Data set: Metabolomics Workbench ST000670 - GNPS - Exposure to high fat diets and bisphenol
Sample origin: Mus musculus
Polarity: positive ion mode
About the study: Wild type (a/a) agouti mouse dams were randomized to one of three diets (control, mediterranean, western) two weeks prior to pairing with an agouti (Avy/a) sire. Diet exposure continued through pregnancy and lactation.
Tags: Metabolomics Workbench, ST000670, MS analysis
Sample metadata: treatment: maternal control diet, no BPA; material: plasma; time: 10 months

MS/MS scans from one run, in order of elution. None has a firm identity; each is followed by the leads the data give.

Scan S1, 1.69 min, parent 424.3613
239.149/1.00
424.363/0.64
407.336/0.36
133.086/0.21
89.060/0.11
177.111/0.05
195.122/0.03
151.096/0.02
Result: Likely Laureth-5, CCCCCCCCCCCCOCCOCCOCCOCCOCCO or a close isomer (C22H46O6, [M+NH4]+). Class: Organooxygen compounds. Estimated probability 0.78.
Possible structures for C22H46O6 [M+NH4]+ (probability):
Laureth-5, CCCCCCCCCCCCOCCOCCOCCOCCOCCO 78%
CCCCCCCCCCC(C)OCCOCCOCCOCCOCCO 4%
something else 18%
Peak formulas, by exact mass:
424.363 = precursor
407.336 = C22H47O6+
239.149 = C10H23O6+

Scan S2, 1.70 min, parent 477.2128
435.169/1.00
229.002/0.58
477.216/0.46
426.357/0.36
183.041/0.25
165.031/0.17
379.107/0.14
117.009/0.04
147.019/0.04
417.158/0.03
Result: Best ion formula, uncertain: C22H39O7P2+. Estimated probability 0.74.
Peak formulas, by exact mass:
477.216 = precursor
435.169 = C19H33O7P2+
379.107 = C15H25O7P2+
229.002 = C5H11O6P2+
165.031 = C5H10O4P+

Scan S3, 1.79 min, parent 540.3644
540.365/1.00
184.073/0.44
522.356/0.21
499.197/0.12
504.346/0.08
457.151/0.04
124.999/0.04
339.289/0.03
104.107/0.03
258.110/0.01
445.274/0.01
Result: A weak lead: LPC 18:0;O, C26H54NO8P, [M+H]+. This scan alone may not settle the call. Estimated probability 0.78.
Peak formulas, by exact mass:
540.365 = precursor
522.356 = C26H53NO7P+
504.346 = C26H51NO6P+
339.289 = C21H39O3+
184.073 = C5H15NO4P+
124.999 = C2H6O4P+
104.107 = C5H14NO+

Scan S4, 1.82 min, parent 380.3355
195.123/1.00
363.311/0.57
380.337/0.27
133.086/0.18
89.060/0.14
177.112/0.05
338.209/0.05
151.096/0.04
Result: Likely 3,6,9,12-Tetraoxatetracosan-1-ol, CCCCCCCCCCCCOCCOCCOCCOCCO or a close isomer (C20H42O5, [M+NH4]+). Class: Organooxygen compounds. Estimated probability 0.79.
Possible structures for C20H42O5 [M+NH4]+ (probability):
3,6,9,12-Tetraoxatetracosan-1-ol, CCCCCCCCCCCCOCCOCCOCCOCCO 79%
2-[2-[2-[2-(3-methylundecoxy)ethoxy]ethoxy]ethoxy]ethanol, CCCCCCCCC(C)CCOCCOCCOCCOCCO 4%
something else 17%
Peak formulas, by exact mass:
380.337 = precursor
363.311 = C20H43O5+
195.123 = C8H19O5+

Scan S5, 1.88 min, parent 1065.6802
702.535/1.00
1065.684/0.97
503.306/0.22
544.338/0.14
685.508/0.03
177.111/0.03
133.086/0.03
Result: A weak lead: LPC 18:1, C26H52NO7P, [2M+Na]+. This ion alone may not settle the call. Estimated probability 0.67.

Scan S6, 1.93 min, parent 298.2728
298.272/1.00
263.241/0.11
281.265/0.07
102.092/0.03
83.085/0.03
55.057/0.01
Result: Best ion formula, uncertain: C18H36NO2+.

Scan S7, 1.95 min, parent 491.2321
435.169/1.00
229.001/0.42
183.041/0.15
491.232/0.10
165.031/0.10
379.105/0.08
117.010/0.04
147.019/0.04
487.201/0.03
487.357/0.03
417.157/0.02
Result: Best ion formula, uncertain: C23H41O7P2+. Class: Benzene and substituted derivatives. Estimated probability 0.59.
Peak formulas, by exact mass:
491.232 = precursor
435.169 = C19H33O7P2+
379.105 = C15H25O7P2+
229.001 = C5H11O6P2+
165.031 = C5H10O4P+

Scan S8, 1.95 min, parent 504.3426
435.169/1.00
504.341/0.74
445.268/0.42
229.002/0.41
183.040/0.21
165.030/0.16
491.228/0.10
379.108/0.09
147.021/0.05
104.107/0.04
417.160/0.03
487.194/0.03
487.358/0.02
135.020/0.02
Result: C24H52NNaO6P+; most likely C24H52NO6P as [M+Na]+. No structure assigned.

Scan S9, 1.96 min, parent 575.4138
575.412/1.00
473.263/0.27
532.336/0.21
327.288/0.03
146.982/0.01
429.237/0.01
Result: Composition C29H60NaO9+; not identified further. This ion alone may not settle the call.

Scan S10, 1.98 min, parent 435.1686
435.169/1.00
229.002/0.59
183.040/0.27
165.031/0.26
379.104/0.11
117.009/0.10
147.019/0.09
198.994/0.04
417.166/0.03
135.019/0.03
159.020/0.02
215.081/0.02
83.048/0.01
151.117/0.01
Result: Best ion formula, uncertain: C24H29NaO4P+. Possibly formed in the source. Estimated probability 0.77.
Peak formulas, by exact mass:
435.169 = precursor
229.002 = C10H7NaO3P+
135.019 = C2H9NaO3P+

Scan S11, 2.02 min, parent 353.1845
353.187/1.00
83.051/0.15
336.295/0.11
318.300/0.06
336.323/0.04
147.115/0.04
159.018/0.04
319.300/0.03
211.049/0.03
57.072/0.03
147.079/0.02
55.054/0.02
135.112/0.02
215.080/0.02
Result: Low-mass fragments fit 135.112 C5H15N2O2+, 55.054 C4H7+.

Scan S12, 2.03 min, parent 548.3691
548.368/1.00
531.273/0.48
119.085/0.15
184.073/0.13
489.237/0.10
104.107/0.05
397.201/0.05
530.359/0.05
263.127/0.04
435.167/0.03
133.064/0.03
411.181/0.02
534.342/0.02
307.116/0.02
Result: Composition C28H55NO7P+; not identified further.

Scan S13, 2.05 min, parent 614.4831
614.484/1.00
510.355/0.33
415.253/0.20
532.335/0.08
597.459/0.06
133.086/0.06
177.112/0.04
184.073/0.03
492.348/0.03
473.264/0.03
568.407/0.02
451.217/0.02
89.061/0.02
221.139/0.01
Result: C31H68NO10+; most likely C31H64O10 as [M+NH4]+. No structure assigned.

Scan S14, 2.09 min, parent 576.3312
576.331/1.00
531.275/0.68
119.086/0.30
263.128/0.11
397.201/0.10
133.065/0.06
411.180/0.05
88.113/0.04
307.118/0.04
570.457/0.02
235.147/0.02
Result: Tentative formulas, best first: C35H46NO6+, score 0.19; C28H51NO9P+, score 0.11. Mass differences fit C2H7N to 531.275. Low-mass fragments fit 119.086 C9H11+, 88.113 C5H14N+.

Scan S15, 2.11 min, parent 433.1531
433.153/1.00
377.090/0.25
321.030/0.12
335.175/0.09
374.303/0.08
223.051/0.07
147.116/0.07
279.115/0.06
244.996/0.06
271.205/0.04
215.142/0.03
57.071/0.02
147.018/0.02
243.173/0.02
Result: Tentative formulas, best first: C24H27NaO4P+, score 0.08. Mass differences fit C4H8 to 377.090, H3PO4 to 335.175.

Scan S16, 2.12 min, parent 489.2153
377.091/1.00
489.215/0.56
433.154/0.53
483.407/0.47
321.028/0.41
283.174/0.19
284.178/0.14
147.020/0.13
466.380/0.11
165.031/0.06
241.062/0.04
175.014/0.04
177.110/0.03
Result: Best ion formula, uncertain: C23H39O7P2+. This ion alone may not settle the call. Estimated probability 0.79.
Peak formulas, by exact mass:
489.215 = precursor
433.154 = C19H31O7P2+
377.091 = C15H23O7P2+
321.028 = C11H15O7P2+
284.178 = C19H24O2+•
241.062 = C11H14O4P+
165.031 = C5H10O4P+
147.020 = C5H8O3P+

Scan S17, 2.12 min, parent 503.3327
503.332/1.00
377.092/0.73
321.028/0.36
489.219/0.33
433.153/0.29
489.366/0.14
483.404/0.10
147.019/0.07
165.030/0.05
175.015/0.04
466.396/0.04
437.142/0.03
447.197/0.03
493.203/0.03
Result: Composition C28H48NaO6+; not identified further. Some main peaks are unassigned, so the spectrum may be mixed.

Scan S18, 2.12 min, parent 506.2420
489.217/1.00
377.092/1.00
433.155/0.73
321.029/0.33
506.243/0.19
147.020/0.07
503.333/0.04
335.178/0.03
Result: C23H42NO7P2+; most likely C23H38O7P2 as [M+NH4]+. No structure assigned. Estimated probability 0.81.
Possible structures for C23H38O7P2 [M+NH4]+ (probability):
CC(C)(C)c1cc(C(C)(C)C)c(OP2OCC3(CO2)COP(=O)(O)OC3)c(C(C)(C)C)c1 (in silico) 18%
something else 82%
Peak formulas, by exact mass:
506.243 = precursor
489.217 = C23H39O7P2+
433.155 = C19H31O7P2+
377.092 = C15H23O7P2+
321.029 = C11H15O7P2+
147.020 = C5H8O3P+

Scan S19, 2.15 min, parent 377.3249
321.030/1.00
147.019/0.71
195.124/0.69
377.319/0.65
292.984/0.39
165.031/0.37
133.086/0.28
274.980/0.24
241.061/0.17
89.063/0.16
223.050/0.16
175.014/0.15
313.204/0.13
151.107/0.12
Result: C21H45O5+; most likely C21H44O5 as [M+H]+. No structure assigned.

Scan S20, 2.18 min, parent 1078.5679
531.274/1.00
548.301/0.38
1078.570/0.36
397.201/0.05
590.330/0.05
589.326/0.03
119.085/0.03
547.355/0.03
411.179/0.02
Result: Best ion formula, uncertain: C66H80NO12+. This ion alone may not settle the call. Some main peaks are unassigned, so the spectrum may be mixed.

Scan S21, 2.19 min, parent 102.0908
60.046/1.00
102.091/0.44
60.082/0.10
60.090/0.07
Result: Best ion formula, uncertain: C5H12NO+. Some main peaks are unassigned, so the spectrum may be mixed.

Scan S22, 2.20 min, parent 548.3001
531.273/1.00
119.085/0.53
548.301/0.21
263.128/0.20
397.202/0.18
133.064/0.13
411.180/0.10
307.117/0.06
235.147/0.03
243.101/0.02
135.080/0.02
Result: C33H42NO6+; most likely C33H38O6 as [M+NH4]+. No structure assigned. Estimated probability 0.90.
Peak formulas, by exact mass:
548.301 = precursor
531.273 = C33H39O6+
411.180 = C24H27O6+
397.202 = C24H29O5+
307.117 = C16H19O6+
263.128 = C15H19O4+
133.064 = C9H9O+
119.085 = C9H11+

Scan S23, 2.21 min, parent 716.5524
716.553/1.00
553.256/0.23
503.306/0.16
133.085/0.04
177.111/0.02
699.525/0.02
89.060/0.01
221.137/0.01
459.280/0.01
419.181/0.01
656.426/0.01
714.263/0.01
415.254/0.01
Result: C36H78NO12+; most likely C36H74O12 as [M+NH4]+. No structure assigned.

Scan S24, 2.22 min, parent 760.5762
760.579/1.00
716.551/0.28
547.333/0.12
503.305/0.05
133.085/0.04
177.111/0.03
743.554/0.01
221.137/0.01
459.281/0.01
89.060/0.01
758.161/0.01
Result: Best ion formula, uncertain: C38H82NO13+. This spectrum alone may not be enough to confirm it.

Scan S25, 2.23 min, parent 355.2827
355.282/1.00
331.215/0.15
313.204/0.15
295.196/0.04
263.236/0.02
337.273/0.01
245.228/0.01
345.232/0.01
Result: Composition C19H40NaO4+; not identified further. This ion alone may not settle the call.

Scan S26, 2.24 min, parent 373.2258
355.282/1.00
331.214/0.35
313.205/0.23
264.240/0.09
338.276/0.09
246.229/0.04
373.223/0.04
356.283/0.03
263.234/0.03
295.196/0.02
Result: Mass differences fit C2H2O to 331.214, C2H4O2 to 313.205.

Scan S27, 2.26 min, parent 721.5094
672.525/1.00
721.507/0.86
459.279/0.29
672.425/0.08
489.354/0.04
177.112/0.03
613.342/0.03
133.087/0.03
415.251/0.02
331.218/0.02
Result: Best ion formula, uncertain: C36H74NaO12+. This ion alone may not settle the call.

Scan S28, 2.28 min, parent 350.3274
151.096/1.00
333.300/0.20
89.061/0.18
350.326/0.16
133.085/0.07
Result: Tentatively 2-[2-(2-tridecoxyethoxy)ethoxy]ethanol, CCCCCCCCCCCCCOCCOCCOCCO or a related isomer (C19H40O4, [M+NH4]+). Class: Organooxygen compounds. Estimated probability 0.51.
Possible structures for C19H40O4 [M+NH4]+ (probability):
2-[2-(2-tridecoxyethoxy)ethoxy]ethanol, CCCCCCCCCCCCCOCCOCCOCCO 51%
something else 49%
Peak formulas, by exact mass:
350.326 = precursor
333.300 = C19H41O4+
151.096 = C6H15O4+

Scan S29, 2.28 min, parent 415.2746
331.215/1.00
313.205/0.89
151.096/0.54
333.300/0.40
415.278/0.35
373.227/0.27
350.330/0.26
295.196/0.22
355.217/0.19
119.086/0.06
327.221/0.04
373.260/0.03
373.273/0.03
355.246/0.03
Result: Mass differences fit C3H6 to 373.227. Low-mass fragments fit 119.086 C9H11+.
